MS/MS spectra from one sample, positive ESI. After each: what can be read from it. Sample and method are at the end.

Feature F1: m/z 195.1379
strong (>30%): 136.0475 135.1169 [C10H15+] 135.0440 93.0699 [C7H9+] 58.0656
medium (5-30%): 195.1367 [C12H19O2+ (precursor)] 177.1277 [C12H17O+] 143.9341 138.0659 127.9787 113.9637 107.0856 [C8H11+] 81.0702 [C6H9+] 79.0543 [C6H7+]
-> C12H19O2+; most likely C12H18O2 as [M+H]+. No structure assigned. tR 162 s.
Candidates, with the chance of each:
  34% C=C(C)C1CC=C(C)C(OC(C)=O)C1 as [M+H]+
  4% cucurbic acid, CCC=CCC1C(O)CCC1CC(=O)O as [M+H-H2O]+
  62% other

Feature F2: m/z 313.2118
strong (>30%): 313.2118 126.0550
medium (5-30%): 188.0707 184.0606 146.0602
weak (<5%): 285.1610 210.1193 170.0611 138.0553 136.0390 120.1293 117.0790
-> Fragments with one fitting formula: 138.0553 C7H8NO2+, 126.0550 C6H8NO2+. No confident formula. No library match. tR 163 s.

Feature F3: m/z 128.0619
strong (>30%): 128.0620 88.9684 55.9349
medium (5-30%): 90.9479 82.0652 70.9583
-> Likely inorganic or metal-containing ion. A better scan would help confirm this. tR 165 s.

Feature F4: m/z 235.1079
strong (>30%): 235.1079 [C12H15N2O3+ (precursor)] 217.0971 [C12H13N2O2+] 191.0814 [C10H11N2O2+]
medium (5-30%): 189.1026 [C11H13N2O+] 161.1074 [C10H13N2+] 147.0914 [C9H11N2+]
weak (<5%): 218.1003 192.0849 173.0715 [C10H9N2O+] 145.0754
-> Tentatively 4-(2-hydroxyethyl)-6,7-dimethyl-1H-quinoxaline-2,3-dione, Cc1cc2[nH]c(=O)c(=O)n(CCO)c2cc1C (C12H14N2O3, [M+H]+). tR 172 s.
Candidates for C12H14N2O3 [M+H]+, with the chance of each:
  56% 4-(2-hydroxyethyl)-6,7-dimethyl-1H-quinoxaline-2,3-dione, Cc1cc2[nH]c(=O)c(=O)n(CCO)c2cc1C
  44% other

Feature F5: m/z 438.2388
strong (>30%): 438.2379 [C25H32N3O4+ (precursor)] 292.2022 [C16H26N3O2+] 204.1024 [C12H14NO2+] 147.0441 [C9H7O2+] 72.0811 [C4H10N+]
medium (5-30%): 275.1749 [C16H23N2O2+] 240.0246 126.0022 64.9711
-> Tentatively Dicoumaroyl Spermidine, O=C(C=Cc1ccc(O)cc1)NCCCCNCCCNC(=O)C=Cc1ccc(O)cc1 (C25H31N3O4, [M+H]+). tR 181 s.
Candidates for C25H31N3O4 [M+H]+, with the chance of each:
  51% Dicoumaroyl Spermidine, O=C(C=Cc1ccc(O)cc1)NCCCCNCCCNC(=O)C=Cc1ccc(O)cc1
  9% O=C1CC(c2ccc(O)cc2)NCCCN(C(=O)C=Cc2ccc(O)cc2)CCCCN1
  3% O=C1CC(c2ccc(O)cc2)NCCCCN(C(=O)C=Cc2ccc(O)cc2)CCCN1 (in silico)
  37% other

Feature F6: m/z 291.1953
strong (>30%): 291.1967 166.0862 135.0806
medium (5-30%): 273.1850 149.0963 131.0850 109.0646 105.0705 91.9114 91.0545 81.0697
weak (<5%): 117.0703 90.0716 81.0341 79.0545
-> Ion formula probably C18H27O3+. Some main peaks are unassigned, so the spectrum may be mixed. tR 183 s.

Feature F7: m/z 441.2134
strong (>30%): 441.2133 [C23H29N4O5+ (precursor)] 225.0913 [C15H13O2+] 98.0602 [C5H8NO+]
medium (5-30%): 285.1125 [C17H17O4+] 267.1015 [C17H15O3+] 157.1087 [C6H13N4O+] 115.0868 [C5H11N2O+] 114.1028 [C5H12N3+] 97.0760 [C5H9N2+]
weak (<5%): 252.1100 194.2472 176.1076 [C11H14NO+] 173.0603 [C11H9O2+] 140.0823 [C6H10N3O+] 131.1302 72.0814 [C4H10N+] 68.0851 55.0547 [C4H7+] 54.0633
-> C23H29N4O5+; most likely C23H28N4O5 as [M+H]+. No structure assigned. tR 184 s.
Candidates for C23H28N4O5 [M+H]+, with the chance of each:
  13% N=C(N)NCCCCNC(=O)C1c2cc(CCC(=O)O)ccc2OC1c1ccc(O)cc1 (in silico)
  3% N=C(N)NCCCCNC(=O)C1C(c2ccc(O)cc2)C(C(=O)O)C1c1ccc(O)cc1 (in silico)
  84% other

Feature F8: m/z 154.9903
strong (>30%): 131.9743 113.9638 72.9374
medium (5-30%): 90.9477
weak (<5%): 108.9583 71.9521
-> Likely inorganic or metal-containing ion. tR 186 s.

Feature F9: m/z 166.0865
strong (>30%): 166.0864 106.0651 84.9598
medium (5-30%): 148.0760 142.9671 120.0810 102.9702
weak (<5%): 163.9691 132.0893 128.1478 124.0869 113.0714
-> Composition C9H12NO2+; not identified further. A better scan would help confirm this. tR 186 s.

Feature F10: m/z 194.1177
strong (>30%): 194.1177 [C11H16NO2+ (precursor)] 135.0441 [C8H7O2+]
medium (5-30%): 58.0656 [C3H8N+]
weak (<5%): 107.0493 [C7H7O+]
-> Tentatively (4-carboxyphenyl)methyl-trimethylazanium, C[N+](C)(C)Cc1ccc(C(=O)O)cc1 (C11H16NO2, [M]+). tR 186 s.
Candidates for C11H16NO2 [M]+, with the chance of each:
  58% (4-carboxyphenyl)methyl-trimethylazanium, C[N+](C)(C)Cc1ccc(C(=O)O)cc1
  6% (3-carboxyphenyl)methyl-trimethylazanium, C[N+](C)(C)Cc1cccc(C(=O)O)c1
  36% other

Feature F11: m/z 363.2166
strong (>30%): 363.2155 [C21H31O5+ (precursor)] 193.1223 [C12H17O2+] 147.1170 [C11H15+]
medium (5-30%): 296.8003 223.9239 201.1355 154.0604 91.9102
-> Ion formula probably C21H31O5+. tR 187 s.

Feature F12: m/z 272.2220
strong (>30%): 272.2219 [C15H30NO3+ (precursor)] 254.2118 [C15H28NO2+]
medium (5-30%): 216.7629 179.0342 123.0441 [C7H7O2+] 107.0492 [C7H7O+] 76.8812
weak (<5%): 153.0184 114.0195 70.0653 [C4H8N+]
-> Tentatively COC(=O)CCCCCCCC1CCC(O)C(C)N1 (C15H29NO3, [M+H]+). tR 196 s.
Candidates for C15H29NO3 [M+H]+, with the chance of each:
  65% COC(=O)CCCCCCCC1CCC(O)C(C)N1
  3% COC1CCC(CCC2NC(C)CCC2O)CC1O
  32% other

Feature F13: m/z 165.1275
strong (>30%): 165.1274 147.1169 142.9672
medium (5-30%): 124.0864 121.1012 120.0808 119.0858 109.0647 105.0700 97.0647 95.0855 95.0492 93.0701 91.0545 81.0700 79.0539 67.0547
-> Losses from the precursor: H2O to 147.1169, C2H6O to 119.0858, C4H8 to 109.0647, C5H8 to 97.0647. Fragments with one fitting formula: 147.1169 C11H15+, 124.0864 C6H10N3+, 121.1012 C9H13+, 120.0808 C8H10N+, 119.0858 C9H11+, 109.0647 C7H9O+, 105.0700 C8H9+, 97.0647 C6H9O+, 95.0855 C7H11+, 95.0492 C6H7O+, 93.0701 C7H9+, 91.0545 C7H7+, 81.0700 C6H9+, 79.0539 C6H7+, 67.0547 C5H7+. No confident formula. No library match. tR 202 s.

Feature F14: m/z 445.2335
strong (>30%): 267.1703 [C14H23N2O3+] 250.1439 [C14H20NO3+] 137.0598 [C8H9O2+] 72.0811 [C4H10N+]
medium (5-30%): 445.2333 [C24H33N2O6+ (precursor)] 251.1469 249.1593 [C14H21N2O2+] 179.0702 [C10H11O3+]
weak (<5%): 268.1739
-> Tentatively JBIR-94, COc1cc(CCC(=O)NCCCCNC(=O)CCc2ccc(O)c(OC)c2)ccc1O (C24H32N2O6, [M+H]+). Class: Phenols. tR 202 s.
Candidates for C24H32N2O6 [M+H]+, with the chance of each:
  70% JBIR-94, COc1cc(CCC(=O)NCCCCNC(=O)CCc2ccc(O)c(OC)c2)ccc1O
  30% other

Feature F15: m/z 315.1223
strong (>30%): 149.0598 [C9H9O2+] 107.0491 [C7H7O+]
medium (5-30%): 315.1216 [C18H19O5+ (precursor)] 297.1131 [C18H17O4+] 279.1000 161.0597 [C10H9O2+] 133.0650 [C9H9O+] 123.0441 [C7H7O2+]
weak (<5%): 107.9638
-> C18H19O5+; most likely C18H18O5 as [M+H]+. No structure assigned. Class: Furanoid lignans. tR 215 s.
Candidates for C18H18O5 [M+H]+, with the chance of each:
  23% 4-Hydroxyenterolactone, O=C1OCC(Cc2cccc(O)c2)C1Cc1ccc(O)c(O)c1
  20% 4'-Hydroxyenterolactone, O=C1OCC(Cc2ccc(O)c(O)c2)C1Cc1cccc(O)c1
  6% 5-Hydroxyenterolactone, O=C1OCC(Cc2cccc(O)c2)C1Cc1cc(O)cc(O)c1
  5% 2'-Hydroxyenterolactone, O=C1OCC(Cc2cccc(O)c2O)C1Cc1cccc(O)c1
  46% other

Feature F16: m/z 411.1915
strong (>30%): 177.0547 [C10H9O3+ feruloyl acylium] 147.0442 [C9H7O2+ coumaroyl acylium]
medium (5-30%): 265.1547 [C14H21N2O3+] 235.1445 [C13H19N2O2+] 145.0285 [C9H5O2+]
weak (<5%): 393.2256 352.2933 262.0196 240.1821 239.1776 218.1197 183.1124 169.9116 133.9095 89.1077 72.0811 [C4H10N+]
-> Likely COc1cc(C=CC(=O)NCCCCNC(=O)C=Cc2ccc(O)cc2)ccc1O (C23H26N2O5, [M+H]+). Class: Cinnamic acids and derivatives. tR 217 s.
Candidates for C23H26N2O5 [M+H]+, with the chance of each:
  72% COc1cc(C=CC(=O)NCCCCNC(=O)C=Cc2ccc(O)cc2)ccc1O
  4% Coumaroyl feruloylputrescine, COc1cc(C=CC(=O)N(CCCCN)C(=O)C=Cc2ccc(O)cc2)ccc1O
  24% other

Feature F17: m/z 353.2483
strong (>30%): 353.2474 [C24H33O2+ (precursor)]
medium (5-30%): 335.2368 [C24H31O+] 301.0103 211.1490 [C16H19+] 157.1011 [C12H13+] 96.8993
-> C24H33O2+; most likely C24H36O4 as [M+H-2H2O]+. No structure assigned. Class: Steroids and steroid derivatives. A better scan would help confirm this. tR 219 s.

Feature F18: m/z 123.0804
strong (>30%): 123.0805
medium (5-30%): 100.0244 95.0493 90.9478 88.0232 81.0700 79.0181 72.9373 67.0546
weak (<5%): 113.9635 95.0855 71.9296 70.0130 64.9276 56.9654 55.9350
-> C8H11O+; most likely C8H10O as [M+H]+. No structure assigned. tR 222 s.

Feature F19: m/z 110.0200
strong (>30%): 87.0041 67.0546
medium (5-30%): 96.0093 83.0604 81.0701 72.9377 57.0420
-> Likely magnesium adduct ion: MgC2H4N3O+. A better scan would help confirm this. tR 222 s.

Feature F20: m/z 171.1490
strong (>30%): 171.1491 [C9H19N2O+ (precursor)] 148.9772 89.0709 [C3H9N2O+] 72.0447 [C3H6NO+]
medium (5-30%): 156.0937 155.1999 143.0852 130.9662 125.9610 107.9505 101.9330 83.0858 [C6H11+] 55.0547 [C4H7+]
-> Tentatively 3-Cyclohexyl-1,1-dimethylurea, CN(C)C(=O)NC1CCCCC1 (C9H18N2O, [M+H]+). tR 223 s.
Candidates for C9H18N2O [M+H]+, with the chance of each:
  55% 3-Cyclohexyl-1,1-dimethylurea, CN(C)C(=O)NC1CCCCC1
  45% other

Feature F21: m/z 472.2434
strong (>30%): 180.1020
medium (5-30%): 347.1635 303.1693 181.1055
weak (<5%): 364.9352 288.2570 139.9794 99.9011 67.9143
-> Tentative formulas, best first: C25H34N3O6+, score 0.40. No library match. tR 226 s.

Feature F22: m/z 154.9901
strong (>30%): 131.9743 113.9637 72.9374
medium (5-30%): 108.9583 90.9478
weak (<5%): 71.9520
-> Likely inorganic or metal-containing ion. tR 227 s.

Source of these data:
Source: Mus musculus
Instrument: Q Exactive
This injection: latitude and longitude as deposited: 40.10 N, 107.25 W; time: day 48; method: C18 reverse phase, positive mode, Q Exactive; material: feces; social defeat: SD; setting: normal light:dark cycle; treatment: vehicle (borate-buffered saline); strain: C57BL/6N
Study: ONR Primary - Stool
Tags: GNPS, stool, sleep, metabolomics
Accession: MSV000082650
